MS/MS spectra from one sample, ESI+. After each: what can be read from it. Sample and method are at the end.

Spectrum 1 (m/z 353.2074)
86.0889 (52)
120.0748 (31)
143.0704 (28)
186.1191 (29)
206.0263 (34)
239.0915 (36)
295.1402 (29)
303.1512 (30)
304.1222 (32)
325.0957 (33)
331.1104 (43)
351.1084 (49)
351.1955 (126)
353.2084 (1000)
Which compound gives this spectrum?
Tentative composition C18H29N2O5+. A better scan would help confirm this. Retention time: 3.2 min.

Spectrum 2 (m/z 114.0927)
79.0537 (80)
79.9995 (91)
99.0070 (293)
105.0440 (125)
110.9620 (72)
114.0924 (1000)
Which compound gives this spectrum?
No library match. No formula scored well. Retention time: 9.0 min.

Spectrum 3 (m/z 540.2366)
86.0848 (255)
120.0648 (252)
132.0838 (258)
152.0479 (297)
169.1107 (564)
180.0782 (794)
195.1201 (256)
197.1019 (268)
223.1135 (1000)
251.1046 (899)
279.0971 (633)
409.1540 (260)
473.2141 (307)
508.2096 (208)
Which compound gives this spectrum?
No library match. No formula scored well. Precursor loses CH4O to 508.2096. By mass alone: 120.0648 C4H10NO3+. Retention time: 3.1 min.

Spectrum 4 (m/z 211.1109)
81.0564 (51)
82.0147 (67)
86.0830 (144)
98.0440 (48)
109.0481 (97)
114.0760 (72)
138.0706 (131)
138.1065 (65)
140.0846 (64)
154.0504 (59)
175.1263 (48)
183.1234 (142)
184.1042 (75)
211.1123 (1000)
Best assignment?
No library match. No formula scored well. Retention time: 3.1 min.

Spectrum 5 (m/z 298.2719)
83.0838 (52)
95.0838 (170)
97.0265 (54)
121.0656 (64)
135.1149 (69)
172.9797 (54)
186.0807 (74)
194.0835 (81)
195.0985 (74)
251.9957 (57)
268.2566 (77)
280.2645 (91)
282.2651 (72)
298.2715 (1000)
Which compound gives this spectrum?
Ion formula C18H36NO2+; adduct and structure open. A better scan would help confirm this. Retention time: 4.1 min.

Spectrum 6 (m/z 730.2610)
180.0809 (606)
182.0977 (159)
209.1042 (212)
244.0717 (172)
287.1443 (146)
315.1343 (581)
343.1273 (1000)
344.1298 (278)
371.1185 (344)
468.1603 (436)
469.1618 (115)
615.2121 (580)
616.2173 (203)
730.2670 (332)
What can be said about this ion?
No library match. Formula candidates: C38H40N3O12+ 0.36. Retention time: 3.1 min.

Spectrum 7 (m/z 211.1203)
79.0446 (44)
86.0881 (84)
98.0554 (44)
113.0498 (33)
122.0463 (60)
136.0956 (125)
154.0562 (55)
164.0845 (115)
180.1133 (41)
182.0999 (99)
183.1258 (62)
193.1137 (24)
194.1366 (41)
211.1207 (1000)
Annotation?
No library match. No formula scored well. Precursor loses CO to 183.1258. Retention time: 3.1 min.

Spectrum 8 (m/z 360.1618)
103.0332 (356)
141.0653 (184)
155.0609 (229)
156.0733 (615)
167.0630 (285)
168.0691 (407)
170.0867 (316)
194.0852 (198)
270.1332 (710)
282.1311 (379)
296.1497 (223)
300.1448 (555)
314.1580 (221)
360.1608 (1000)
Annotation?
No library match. No formula scored well. Retention time: 3.2 min.

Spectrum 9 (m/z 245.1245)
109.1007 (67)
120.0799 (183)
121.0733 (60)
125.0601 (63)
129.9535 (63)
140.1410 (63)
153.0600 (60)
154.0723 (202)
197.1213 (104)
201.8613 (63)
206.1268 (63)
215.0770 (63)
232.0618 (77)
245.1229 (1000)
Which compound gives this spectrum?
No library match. No formula scored well. Precursor loses CH4S to 197.1213. By mass alone: 125.0601 C7H9O2+, 109.1007 C8H13+. Retention time: 3.2 min.

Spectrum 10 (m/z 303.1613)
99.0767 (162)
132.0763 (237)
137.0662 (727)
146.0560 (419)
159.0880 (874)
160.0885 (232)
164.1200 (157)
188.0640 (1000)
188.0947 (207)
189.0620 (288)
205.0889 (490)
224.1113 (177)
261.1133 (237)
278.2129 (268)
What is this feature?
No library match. No formula scored well. Precursor loses C3H6 to 261.1133. Retention time: 3.2 min.

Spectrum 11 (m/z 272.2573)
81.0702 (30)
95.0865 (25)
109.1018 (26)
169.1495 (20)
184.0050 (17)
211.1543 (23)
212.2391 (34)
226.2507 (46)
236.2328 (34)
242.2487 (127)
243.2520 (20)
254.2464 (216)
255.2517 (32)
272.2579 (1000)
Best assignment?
C16H34NO2+; most likely C16H33NO2 as [M+H]+. No structure assigned. (p = 0.82). Retention time: 3.8 min.
Peaks:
- m/z 81.0702 C6H9+
- m/z 109.1018 C8H13+
- m/z 226.2507 C15H32N+
- m/z 242.2487 C15H32NO+
- m/z 254.2464 C16H32NO+
- m/z 272.2579 C16H34NO2+ precursor

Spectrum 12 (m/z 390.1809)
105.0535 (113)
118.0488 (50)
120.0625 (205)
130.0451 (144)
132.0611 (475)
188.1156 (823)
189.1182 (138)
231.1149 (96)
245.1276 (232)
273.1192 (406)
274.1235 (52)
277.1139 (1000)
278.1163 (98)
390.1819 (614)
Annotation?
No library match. No formula scored well. By mass alone: 118.0488 C4H8NO3+, 105.0535 C4H9O3+. Retention time: 3.1 min.

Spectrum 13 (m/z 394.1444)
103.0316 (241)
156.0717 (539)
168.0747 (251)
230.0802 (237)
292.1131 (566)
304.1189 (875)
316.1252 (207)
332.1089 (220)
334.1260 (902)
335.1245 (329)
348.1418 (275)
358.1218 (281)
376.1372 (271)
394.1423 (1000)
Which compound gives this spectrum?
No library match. No formula scored well. Precursor loses 2 H2O to 358.1218. Retention time: 3.2 min.

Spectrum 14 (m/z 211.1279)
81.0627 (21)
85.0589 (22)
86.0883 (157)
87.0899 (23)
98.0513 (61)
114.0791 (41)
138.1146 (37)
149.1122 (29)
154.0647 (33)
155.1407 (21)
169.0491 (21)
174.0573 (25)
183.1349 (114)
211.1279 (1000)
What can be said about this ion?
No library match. No formula scored well. Retention time: 3.2 min.

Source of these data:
Organism listed for the study: Homo sapiens
Instrument: maXis
Study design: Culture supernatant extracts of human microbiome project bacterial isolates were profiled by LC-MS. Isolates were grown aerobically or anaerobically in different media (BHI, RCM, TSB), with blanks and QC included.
Material: culture supernatant
Medium: tryptic soy broth
Extract: SPE, 100% methanol elution
Setting: anaerobic
Strain: Bifidobacterium sp. MSTE12
Method: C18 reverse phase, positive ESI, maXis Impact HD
Data set: HMP cultures full set
